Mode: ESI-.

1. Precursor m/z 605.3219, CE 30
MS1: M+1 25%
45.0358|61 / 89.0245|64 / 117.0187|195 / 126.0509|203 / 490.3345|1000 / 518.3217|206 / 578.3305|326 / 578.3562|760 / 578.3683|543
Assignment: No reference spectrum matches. No formula scored well. By mass alone: 89.0245 C3H5O3-, 45.0358 C2H5O-. Retention time: 87 s.

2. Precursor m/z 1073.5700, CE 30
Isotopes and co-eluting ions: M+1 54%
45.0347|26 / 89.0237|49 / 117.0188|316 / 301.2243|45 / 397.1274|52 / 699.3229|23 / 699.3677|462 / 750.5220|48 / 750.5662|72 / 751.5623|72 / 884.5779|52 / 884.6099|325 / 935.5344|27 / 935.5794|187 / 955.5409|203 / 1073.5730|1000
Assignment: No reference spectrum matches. No formula scored well. By mass alone: 89.0237 C3H5O3-, 45.0347 C2H5O-. Retention time: 82 s.

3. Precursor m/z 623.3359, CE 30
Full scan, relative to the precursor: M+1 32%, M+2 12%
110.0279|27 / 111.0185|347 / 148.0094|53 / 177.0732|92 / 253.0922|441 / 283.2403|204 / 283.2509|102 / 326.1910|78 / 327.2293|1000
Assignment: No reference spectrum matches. Formula candidates: C32H51N2O8S- (score 0.09, explains 100%). Retention time: 87 s.

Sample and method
Mass spectrometer: ABI Sciex 6600 TripleTOF
Run details: run type: pooled QC; method: HILIC, negative mode; sample source: holobiont; material: Holobiont; chromatography: HILIC; ACQUITY UPLC BEH Amide (100 x 2.1mm,1.7um)
Project: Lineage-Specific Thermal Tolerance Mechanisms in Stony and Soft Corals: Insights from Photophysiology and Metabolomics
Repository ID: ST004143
